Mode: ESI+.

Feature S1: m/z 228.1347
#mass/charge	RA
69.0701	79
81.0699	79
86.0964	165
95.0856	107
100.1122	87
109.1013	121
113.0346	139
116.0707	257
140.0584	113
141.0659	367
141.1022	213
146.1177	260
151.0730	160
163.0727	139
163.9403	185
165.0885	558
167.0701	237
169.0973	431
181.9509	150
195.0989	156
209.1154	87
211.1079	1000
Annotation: Tentative composition C10H18N3O3+. RT 0.7 min.
Peak assignments: 69.0701 C5H9+; 81.0699 C6H9+; 86.0964 C5H12N+; 95.0856 C7H11+; 100.1122 C6H14N+; 109.1013 C8H13+; 113.0346 C4H5N2O2+; 116.0707 C5H10NO2+; 140.0584 C6H8N2O2+•; 141.0659 C6H9N2O2+; 141.1022 C7H13N2O+; 146.1177 C7H16NO2+; 167.0701 C9H11O3+; 169.0973 C8H13N2O2+; 211.1079 C10H15N2O3+

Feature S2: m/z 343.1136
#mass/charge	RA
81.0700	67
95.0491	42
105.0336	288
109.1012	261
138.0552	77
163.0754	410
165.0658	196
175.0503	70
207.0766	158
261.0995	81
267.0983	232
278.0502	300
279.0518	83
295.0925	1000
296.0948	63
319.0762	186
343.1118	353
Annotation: Tentative composition C14H19N2O8+. RT 0.8 min.
Peak assignments: 81.0700 C6H9+; 95.0491 C6H7O+; 105.0336 C7H5O+; 109.1012 C8H13+; 138.0552 C7H8NO2+; 163.0754 C10H11O2+; 165.0658 C8H9N2O2+; 175.0503 C9H7N2O2+; 207.0766 C10H11N2O3+; 267.0983 C12H15N2O5+; 295.0925 C13H15N2O6+; 343.1118 C14H19N2O8+ precursor

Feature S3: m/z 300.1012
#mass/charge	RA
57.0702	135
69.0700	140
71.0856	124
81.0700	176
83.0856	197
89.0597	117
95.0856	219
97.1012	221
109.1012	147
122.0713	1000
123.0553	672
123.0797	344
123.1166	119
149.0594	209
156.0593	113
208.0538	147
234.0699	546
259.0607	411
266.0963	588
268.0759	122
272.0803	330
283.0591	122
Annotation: Precursor loses CH4O to 268.0759. Tentative formulas, best first: C12H18N3O4S+, score 0.58. Top candidate: [M+H]+ of C12H17N3O4S. Under C12H18N3O4S+: peaks explained: 268.0759 C11H14N3O3S+, 234.0699 C11H12N3OS+, 208.0538 C9H10N3OS+, 156.0593 C6H10N3S+, 149.0594 C9H9O2+, 123.1166 C9H15+, 123.0797 C8H11O+, 123.0553 C6H7N2O+, 122.0713 C6H8N3+, 109.1012 C8H13+, 97.1012 C7H13+, 95.0856 C7H11+, 89.0597 C4H9O2+, 83.0856 C6H11+, 81.0700 C6H9+, 71.0856 C5H11+, 69.0700 C5H9+, 57.0702 C4H9+. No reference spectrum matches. RT 0.9 min.

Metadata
Mass spectrometer: Q Exactive
Run type: blank
Method: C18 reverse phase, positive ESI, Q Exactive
Title: Chemical and Genetic Fungal Diversity
